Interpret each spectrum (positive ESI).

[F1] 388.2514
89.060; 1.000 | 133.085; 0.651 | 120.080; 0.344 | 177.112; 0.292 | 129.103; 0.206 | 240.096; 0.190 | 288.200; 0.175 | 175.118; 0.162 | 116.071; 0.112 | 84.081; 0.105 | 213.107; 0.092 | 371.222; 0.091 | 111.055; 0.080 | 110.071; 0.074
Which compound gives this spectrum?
Fragments with one fitting formula: 129.103 C6H13N2O+, 116.071 C5H10NO2+, 111.055 C5H7N2O+, 89.060 C4H9O2+, 84.081 C5H10N+. Commonly read as 89.060 (polyethylene glycol unit), though other structures fit. tR 186 s.

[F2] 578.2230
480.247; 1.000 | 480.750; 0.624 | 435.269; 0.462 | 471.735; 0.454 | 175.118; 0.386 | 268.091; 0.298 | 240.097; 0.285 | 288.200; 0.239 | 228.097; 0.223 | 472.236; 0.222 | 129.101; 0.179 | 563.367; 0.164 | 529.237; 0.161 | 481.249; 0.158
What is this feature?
Mass differences fit H3PO4 to 480.247. tR 187 s.

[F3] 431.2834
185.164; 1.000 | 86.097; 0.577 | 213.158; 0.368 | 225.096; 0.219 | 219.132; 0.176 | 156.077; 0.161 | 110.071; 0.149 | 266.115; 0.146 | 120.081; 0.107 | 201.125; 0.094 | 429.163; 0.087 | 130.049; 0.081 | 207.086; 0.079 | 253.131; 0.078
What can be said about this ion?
Fragments with one fitting formula: 156.077 C6H10N3O2+, 120.081 C8H10N+, 110.071 C5H8N3+, 86.097 C5H12N+. Commonly read as 86.097 (leucine or isoleucine immonium), though other structures fit. tR 188 s.

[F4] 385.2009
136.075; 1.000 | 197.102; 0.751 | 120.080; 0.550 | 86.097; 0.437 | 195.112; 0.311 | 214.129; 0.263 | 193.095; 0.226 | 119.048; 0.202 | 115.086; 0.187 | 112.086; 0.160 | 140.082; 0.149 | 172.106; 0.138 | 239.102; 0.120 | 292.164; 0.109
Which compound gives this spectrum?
Fragments with one fitting formula: 140.082 C6H10N3O+, 86.097 C5H12N+. Commonly read as 86.097 (leucine or isoleucine immonium), though other structures fit. tR 188 s.

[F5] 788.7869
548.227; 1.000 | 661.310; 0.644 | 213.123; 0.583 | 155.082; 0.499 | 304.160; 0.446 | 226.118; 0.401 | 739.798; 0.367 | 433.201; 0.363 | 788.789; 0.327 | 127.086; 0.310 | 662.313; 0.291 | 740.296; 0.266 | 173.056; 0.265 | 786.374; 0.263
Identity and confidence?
Fragments with one fitting formula: 173.056 C6H9N2O4+. tR 190 s.

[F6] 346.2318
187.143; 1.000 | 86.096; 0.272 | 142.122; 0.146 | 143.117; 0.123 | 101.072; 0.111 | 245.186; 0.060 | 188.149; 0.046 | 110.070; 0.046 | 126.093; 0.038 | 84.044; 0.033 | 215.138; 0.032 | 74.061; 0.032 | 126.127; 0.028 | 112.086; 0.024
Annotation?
Fragments with one fitting formula: 101.072 C4H9N2O+, 86.096 C5H12N+. Commonly read as 86.096 (leucine or isoleucine immonium), though other structures fit. tR 193 s.

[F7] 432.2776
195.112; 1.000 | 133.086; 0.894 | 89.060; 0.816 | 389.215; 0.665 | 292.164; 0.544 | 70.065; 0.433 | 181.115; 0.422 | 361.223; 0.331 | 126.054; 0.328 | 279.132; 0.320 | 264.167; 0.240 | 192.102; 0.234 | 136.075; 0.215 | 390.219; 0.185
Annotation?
Fragments with one fitting formula: 89.060 C4H9O2+, 70.065 C4H8N+. Commonly read as 89.060 (polyethylene glycol unit), 70.065 (proline immonium), though other structures fit. tR 194 s.

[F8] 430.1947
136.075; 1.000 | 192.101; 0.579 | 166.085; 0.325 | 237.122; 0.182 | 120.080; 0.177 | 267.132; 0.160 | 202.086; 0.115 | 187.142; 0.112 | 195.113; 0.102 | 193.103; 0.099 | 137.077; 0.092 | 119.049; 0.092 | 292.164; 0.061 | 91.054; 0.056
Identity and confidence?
Fragments with one fitting formula: 91.054 C7H7+. tR 196 s.

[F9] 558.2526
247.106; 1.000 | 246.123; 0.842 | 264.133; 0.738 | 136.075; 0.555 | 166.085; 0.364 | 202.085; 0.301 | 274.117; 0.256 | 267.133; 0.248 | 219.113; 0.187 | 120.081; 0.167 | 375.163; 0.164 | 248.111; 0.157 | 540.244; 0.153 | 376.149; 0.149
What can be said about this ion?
Mass differences fit H2O to 540.244. Fragments with one fitting formula: 120.081 C8H10N+. Commonly read as 120.081 (phenylalanine immonium), though other structures fit. tR 198 s.

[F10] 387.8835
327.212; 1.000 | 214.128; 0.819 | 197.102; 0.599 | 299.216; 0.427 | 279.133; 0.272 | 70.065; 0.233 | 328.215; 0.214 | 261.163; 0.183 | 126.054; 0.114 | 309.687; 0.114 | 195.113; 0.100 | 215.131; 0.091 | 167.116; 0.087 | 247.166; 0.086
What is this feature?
Fragments with one fitting formula: 70.065 C4H8N+. Commonly read as 70.065 (proline immonium), though other structures fit. tR 198 s.

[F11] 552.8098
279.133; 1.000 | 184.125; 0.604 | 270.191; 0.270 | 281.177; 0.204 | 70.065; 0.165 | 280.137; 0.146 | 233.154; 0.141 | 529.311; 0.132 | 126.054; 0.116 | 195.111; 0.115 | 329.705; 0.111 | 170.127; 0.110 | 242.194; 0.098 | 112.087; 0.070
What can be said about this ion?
Fragments with one fitting formula: 112.087 C5H10N3+, 70.065 C4H8N+. Commonly read as 70.065 (proline immonium), though other structures fit. tR 198 s.

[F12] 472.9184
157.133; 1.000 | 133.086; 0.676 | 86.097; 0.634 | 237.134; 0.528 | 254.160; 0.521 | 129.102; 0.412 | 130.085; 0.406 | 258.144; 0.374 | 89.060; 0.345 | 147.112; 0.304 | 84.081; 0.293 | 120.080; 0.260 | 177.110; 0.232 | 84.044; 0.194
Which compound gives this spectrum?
Fragments with one fitting formula: 89.060 C4H9O2+, 86.097 C5H12N+, 84.081 C5H10N+, 84.044 C4H6NO+. Commonly read as 89.060 (polyethylene glycol unit), 86.097 (leucine or isoleucine immonium), 84.081 (lysine or pipecolate immonium), though other structures fit. tR 199 s.

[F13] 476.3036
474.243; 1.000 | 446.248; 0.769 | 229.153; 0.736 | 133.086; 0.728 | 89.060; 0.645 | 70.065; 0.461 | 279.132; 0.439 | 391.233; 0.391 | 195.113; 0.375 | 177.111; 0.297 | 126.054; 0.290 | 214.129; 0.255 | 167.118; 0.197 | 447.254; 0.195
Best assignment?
Fragments with one fitting formula: 89.060 C4H9O2+, 70.065 C4H8N+. Commonly read as 89.060 (polyethylene glycol unit), 70.065 (proline immonium), though other structures fit. tR 201 s.

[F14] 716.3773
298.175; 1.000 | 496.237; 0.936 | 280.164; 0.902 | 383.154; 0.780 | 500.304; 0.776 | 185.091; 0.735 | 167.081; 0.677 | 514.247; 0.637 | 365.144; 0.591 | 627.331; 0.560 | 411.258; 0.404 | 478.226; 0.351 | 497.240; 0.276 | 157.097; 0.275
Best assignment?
Unknown. tR 202 s.

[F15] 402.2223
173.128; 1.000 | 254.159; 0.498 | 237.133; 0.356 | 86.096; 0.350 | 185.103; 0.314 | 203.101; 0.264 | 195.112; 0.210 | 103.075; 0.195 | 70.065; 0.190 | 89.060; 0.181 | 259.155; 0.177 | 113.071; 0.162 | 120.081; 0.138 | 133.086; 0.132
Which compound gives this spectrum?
Fragments with one fitting formula: 120.081 C8H10N+, 113.071 C5H9N2O+, 89.060 C4H9O2+, 86.096 C5H12N+, 70.065 C4H8N+. Commonly read as 89.060 (polyethylene glycol unit), 86.096 (leucine or isoleucine immonium), 70.065 (proline immonium), though other structures fit. tR 204 s.

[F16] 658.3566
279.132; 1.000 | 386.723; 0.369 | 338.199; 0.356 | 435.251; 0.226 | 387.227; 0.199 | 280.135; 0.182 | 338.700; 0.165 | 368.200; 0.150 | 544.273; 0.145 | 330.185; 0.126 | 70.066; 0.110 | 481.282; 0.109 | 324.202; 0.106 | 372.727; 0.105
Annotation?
Ion formula probably C32H48N7O8+. Confidence 0.67. tR 204 s.
Fragment ions: 70.066 = C4H8N+; 324.202 = C14H30NO7+; 368.200 = C23H28O4+•; 387.227 = C17H31N4O6+

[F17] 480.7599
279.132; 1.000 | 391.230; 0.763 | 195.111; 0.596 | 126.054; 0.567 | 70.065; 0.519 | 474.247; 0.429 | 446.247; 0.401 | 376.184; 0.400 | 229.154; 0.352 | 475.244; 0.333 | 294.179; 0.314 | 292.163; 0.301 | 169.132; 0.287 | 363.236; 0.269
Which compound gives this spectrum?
Fragments with one fitting formula: 70.065 C4H8N+. Commonly read as 70.065 (proline immonium), though other structures fit. tR 204 s.

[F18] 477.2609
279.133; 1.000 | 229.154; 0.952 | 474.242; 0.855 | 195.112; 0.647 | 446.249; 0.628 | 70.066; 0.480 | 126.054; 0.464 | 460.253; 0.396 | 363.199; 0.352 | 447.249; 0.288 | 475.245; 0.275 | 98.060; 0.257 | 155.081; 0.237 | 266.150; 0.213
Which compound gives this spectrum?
Fragments with one fitting formula: 70.066 C4H8N+. Commonly read as 70.066 (proline immonium), though other structures fit. tR 205 s.

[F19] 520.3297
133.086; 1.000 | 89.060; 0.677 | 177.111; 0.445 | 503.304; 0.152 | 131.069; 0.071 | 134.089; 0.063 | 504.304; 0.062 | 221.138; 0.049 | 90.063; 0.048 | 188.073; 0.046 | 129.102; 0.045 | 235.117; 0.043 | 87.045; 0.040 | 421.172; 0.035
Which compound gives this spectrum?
Mass differences fit NH3 to 503.304. Fragments with one fitting formula: 89.060 C4H9O2+. Commonly read as 89.060 (polyethylene glycol unit), though other structures fit. tR 206 s.

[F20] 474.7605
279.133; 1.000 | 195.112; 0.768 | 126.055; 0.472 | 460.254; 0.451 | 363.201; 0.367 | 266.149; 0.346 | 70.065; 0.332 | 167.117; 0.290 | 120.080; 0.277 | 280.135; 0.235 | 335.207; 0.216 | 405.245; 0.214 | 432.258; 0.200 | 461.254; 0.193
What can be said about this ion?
Fragments with one fitting formula: 70.065 C4H8N+. Commonly read as 70.065 (proline immonium), though other structures fit. tR 207 s.

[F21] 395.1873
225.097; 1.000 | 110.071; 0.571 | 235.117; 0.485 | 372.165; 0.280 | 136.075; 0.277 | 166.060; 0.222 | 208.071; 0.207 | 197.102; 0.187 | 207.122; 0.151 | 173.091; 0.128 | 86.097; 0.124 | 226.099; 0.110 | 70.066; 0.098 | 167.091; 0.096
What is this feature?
Fragments with one fitting formula: 86.097 C5H12N+, 70.066 C4H8N+. tR 208 s.

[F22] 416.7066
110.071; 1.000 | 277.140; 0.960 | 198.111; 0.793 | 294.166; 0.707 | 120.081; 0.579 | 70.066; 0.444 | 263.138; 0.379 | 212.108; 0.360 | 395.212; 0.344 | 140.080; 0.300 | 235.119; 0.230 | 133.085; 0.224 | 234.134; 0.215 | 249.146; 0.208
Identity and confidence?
Fragments with one fitting formula: 120.081 C8H10N+, 70.066 C4H8N+. Commonly read as 120.081 (phenylalanine immonium), 70.066 (proline immonium), though other structures fit. tR 209 s.

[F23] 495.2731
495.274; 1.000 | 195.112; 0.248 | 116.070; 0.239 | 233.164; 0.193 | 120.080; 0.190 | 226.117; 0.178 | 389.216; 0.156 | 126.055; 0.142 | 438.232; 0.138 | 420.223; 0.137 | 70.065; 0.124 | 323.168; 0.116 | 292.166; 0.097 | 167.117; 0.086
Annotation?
Fragments with one fitting formula: 116.070 C5H10NO2+, 70.065 C4H8N+. Commonly read as 70.065 (proline immonium), though other structures fit. tR 212 s.

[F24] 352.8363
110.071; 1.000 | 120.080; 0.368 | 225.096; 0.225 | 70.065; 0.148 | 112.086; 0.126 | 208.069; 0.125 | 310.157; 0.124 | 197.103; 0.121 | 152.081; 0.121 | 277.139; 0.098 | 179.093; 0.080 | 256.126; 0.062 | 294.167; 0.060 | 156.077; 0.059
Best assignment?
Fragments with one fitting formula: 110.071 C5H8N3+, 70.065 C4H8N+. Commonly read as 110.071 (histidine immonium), though other structures fit. tR 214 s.

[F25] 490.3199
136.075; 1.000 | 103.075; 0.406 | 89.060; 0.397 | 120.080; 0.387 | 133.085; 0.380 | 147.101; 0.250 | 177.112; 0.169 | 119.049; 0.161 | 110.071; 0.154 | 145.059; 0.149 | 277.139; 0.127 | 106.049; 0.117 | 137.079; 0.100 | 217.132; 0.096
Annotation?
Fragments with one fitting formula: 110.071 C5H8N3+, 89.060 C4H9O2+. Commonly read as 110.071 (histidine immonium), 89.060 (polyethylene glycol unit), though other structures fit. tR 217 s.

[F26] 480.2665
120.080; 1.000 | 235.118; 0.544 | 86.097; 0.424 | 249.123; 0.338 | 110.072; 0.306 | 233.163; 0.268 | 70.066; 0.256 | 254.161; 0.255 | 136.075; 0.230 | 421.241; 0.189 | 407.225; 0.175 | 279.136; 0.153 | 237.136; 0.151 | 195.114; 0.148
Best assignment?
Fragments with one fitting formula: 110.072 C5H8N3+, 86.097 C5H12N+, 70.066 C4H8N+. Commonly read as 110.072 (histidine immonium), 86.097 (leucine or isoleucine immonium), 70.066 (proline immonium), though other structures fit. tR 218 s.

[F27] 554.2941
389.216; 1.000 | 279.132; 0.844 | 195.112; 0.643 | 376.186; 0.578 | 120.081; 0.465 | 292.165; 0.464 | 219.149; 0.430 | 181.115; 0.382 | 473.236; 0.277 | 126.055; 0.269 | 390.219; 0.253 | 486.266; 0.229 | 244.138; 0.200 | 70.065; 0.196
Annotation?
Fragments with one fitting formula: 120.081 C8H10N+, 70.065 C4H8N+. Commonly read as 120.081 (phenylalanine immonium), 70.065 (proline immonium), though other structures fit. tR 221 s.

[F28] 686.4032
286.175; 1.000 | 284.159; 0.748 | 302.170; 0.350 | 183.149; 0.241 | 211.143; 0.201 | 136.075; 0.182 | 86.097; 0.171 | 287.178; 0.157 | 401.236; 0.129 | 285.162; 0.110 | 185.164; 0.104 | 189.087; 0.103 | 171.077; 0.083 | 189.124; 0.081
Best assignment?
Fragments with one fitting formula: 171.077 C7H11N2O3+, 86.097 C5H12N+. Commonly read as 86.097 (leucine or isoleucine immonium), though other structures fit. tR 223 s.

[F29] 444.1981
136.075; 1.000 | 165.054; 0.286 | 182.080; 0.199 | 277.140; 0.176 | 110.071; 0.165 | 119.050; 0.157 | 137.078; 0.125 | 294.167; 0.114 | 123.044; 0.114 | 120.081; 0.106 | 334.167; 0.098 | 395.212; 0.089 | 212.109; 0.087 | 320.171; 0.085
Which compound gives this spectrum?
Fragments with one fitting formula: 120.081 C8H10N+, 110.071 C5H8N3+. Commonly read as 110.071 (histidine immonium), though other structures fit. tR 223 s.

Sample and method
Organism: Homo sapiens
Mass spectrometer: maXis
Run details: material: saliva; time: time point 7; extract: methanol
Data set: SEED - Saliva Metabolomics
